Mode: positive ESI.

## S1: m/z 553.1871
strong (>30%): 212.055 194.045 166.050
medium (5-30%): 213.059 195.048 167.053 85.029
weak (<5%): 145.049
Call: [M+NH4]+ of C21H29NO15; a weak lead is DIBOA dihexose, COc1ccc2c(c1)OC(OC1OC(CO)C(O)C(OC3OC(CO)C(O)C(O)C3O)C1O)C(=O)N2O or something close to it. Class: Benzoxazines. RT = 1.8 min.
Peak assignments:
- 212.055 C9H10NO5+
- 194.045 C9H8NO4+
- 166.050 C8H8NO3+
- 145.049 C6H9O4+
- 85.029 C4H5O2+
Candidates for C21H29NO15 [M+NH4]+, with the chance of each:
- DIBOA dihexose, COc1ccc2c(c1)OC(OC1OC(CO)C(O)C(OC3OC(CO)C(O)C(O)C3O)C1O)C(=O)N2O 26%
- COc1ccc2c(c1)OC(OC1OC(CO)C(O)C(O)C1O)C(=O)N2OC1OC(CO)C(O)C(O)C1O 13%
- COc1ccc2c(c1)OC(OC1OC(COC3OC(CO)C(O)C(O)C3O)C(O)C(O)C1O)C(=O)N2O (in silico) 5%
- COc1ccc2c(c1)OC(OC1OC(CO)C(OC3OC(CO)C(O)C(O)C3O)C(O)C1O)C(=O)N2O (in silico) 3%
- DIMBOA + O-Hex-Hex, COc1ccc2c(c1)OC(OC1OC(CO)C(O)C(O)C1OC1OC(CO)C(O)C(O)C1O)C(=O)N2O (in silico) 3%
- other 50%

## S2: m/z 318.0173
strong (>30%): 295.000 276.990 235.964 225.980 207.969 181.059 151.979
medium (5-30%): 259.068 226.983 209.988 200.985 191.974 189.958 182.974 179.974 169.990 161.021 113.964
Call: Probably not a sample metabolite as such: iron adduct ion, FeC12H12N3O4+. RT = 1.8 min

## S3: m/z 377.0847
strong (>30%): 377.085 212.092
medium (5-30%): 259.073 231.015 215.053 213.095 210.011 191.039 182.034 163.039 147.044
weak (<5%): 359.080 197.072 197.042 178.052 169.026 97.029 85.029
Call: Composition C16H18NaO9+; not identified further. RT = 1.8 min

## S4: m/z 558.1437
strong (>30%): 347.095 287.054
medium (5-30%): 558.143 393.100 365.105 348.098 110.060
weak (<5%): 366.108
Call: Ion C21H29NNaO15+, likely [M+Na]+ of C21H29NO15; structure open. RT = 1.8 min.
Peak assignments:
- 558.143 C21H29NNaO15+ (precursor)
- 393.100 C13H22NaO12+
- 365.105 C12H22NaO11+
- 347.095 C12H20NaO10+
- 287.054 C15H11O6+
- 110.060 C6H8NO+
Candidates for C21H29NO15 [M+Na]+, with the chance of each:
- COc1ccc2c(c1)OC(OC1OC(COC3OC(CO)C(O)C(O)C3O)C(O)C(O)C1O)C(=O)N2O (in silico) 9%
- COc1ccc2c(c1)OC(OC1OC(CO)C(OC3OC(CO)C(O)C(O)C3O)C(O)C1O)C(=O)N2O (in silico) 7%
- DIBOA dihexose, COc1ccc2c(c1)OC(OC1OC(CO)C(O)C(OC3OC(CO)C(O)C(O)C3O)C1O)C(=O)N2O 4%
- other 80%

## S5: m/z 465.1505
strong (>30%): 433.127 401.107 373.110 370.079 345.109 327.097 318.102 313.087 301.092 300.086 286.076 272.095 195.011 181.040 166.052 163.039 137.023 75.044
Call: Likely metal adduct ion. RT = 1.8 min

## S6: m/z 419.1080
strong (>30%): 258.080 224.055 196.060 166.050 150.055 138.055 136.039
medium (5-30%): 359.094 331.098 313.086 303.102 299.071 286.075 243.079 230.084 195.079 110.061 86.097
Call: Probably not a sample metabolite as such: calcium adduct ion, CaC15H25NO10+. This scan alone may not settle the call. RT = 1.8 min

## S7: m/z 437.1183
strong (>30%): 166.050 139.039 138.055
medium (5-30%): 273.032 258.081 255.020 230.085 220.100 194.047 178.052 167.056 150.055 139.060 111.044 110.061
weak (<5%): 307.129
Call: Small ions: 139.039 C7H7O3+, 138.055 C7H8NO2+. No confident formula. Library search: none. RT = 1.8 min

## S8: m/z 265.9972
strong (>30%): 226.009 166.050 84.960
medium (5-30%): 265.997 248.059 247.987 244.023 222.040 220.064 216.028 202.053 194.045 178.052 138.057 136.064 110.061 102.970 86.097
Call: Mass differences fit H2O to 247.987. No confident formula. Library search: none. RT = 1.8 min

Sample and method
Sample origin: Zea mays
Acquired on: Q-Exactive
Preparation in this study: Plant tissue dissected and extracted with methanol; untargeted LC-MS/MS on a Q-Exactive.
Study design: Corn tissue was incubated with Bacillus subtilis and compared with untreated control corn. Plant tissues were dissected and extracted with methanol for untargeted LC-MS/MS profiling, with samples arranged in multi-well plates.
Extract: methanol
Treatment: untreated control
Material: corn plant tissue
Project: Corn-Bacillus Interaction V
